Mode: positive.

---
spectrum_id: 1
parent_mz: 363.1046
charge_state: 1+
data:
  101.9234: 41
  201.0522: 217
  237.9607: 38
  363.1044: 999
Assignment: Likely formula C16H20O8 ([M+Na]+, ion C16H20NaO8+). Retention time: 1.7 min.
Fragment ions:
- 201.0522 C10H10NaO3+
- 363.1044 C16H20NaO8+ (precursor)

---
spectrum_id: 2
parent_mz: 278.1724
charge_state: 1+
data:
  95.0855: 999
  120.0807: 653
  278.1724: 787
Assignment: Fragments with one fitting formula: 95.0855 C7H11+. Retention time: 2.6 min.

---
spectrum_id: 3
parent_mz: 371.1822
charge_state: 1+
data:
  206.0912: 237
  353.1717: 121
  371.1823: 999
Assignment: Ion formula probably C20H28NaO5+. This scan alone may not settle the call. Retention time: 3.6 min.
Fragment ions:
- 353.1717 C20H26NaO4+ loss of H2O
- 371.1823 C20H28NaO5+ (precursor)

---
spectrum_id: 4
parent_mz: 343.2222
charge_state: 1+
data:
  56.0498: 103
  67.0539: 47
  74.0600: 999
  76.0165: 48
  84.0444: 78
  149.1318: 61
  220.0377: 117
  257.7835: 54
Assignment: Ion formula probably C17H31N2O5+. Retention time: 2.5 min.
Fragment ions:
- 56.0498 C3H6N+
- 67.0539 C5H7+
- 74.0600 C3H8NO+
- 84.0444 C4H6NO+
- 149.1318 C11H17+

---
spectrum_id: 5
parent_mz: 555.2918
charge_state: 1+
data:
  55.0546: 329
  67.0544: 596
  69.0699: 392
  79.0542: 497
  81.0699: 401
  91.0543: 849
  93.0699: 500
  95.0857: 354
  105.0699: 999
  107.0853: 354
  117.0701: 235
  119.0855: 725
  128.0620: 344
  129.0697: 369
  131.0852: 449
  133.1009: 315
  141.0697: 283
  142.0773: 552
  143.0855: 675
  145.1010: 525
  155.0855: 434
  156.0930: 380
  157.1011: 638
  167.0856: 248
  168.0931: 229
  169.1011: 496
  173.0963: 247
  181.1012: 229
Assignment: Likely formula C30H44O8 ([M+Na]+, ion C30H44NaO8+). Class: Prenol lipids. Retention time: 5.7 min.
Fragment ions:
- 55.0546 C4H7+
- 67.0544 C5H7+
- 69.0699 C5H9+
- 79.0542 C6H7+
- 81.0699 C6H9+
- 91.0543 C7H7+
- 93.0699 C7H9+
- 95.0857 C7H11+
- 105.0699 C8H9+
- 107.0853 C8H11+
- 117.0701 C9H9+
- 119.0855 C9H11+
- 128.0620 C10H8+•
- 129.0697 C10H9+
- 131.0852 C10H11+
- 133.1009 C10H13+
- 141.0697 C11H9+
- 142.0773 C11H10+•
- 143.0855 C11H11+
- 145.1010 C11H13+
- 155.0855 C12H11+
- 156.0930 C12H12+•
- 157.1011 C12H13+
- 167.0856 C13H11+
- 168.0931 C13H12+•
- 169.1011 C13H13+
- 173.0963 C12H13O+
- 181.1012 C14H13+

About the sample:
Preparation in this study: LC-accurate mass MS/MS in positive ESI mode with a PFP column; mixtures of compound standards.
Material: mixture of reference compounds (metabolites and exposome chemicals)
Method: positive ESI, PFP column
Run type: standard
Dataset: 2022 CASMI Contest - Raw Data
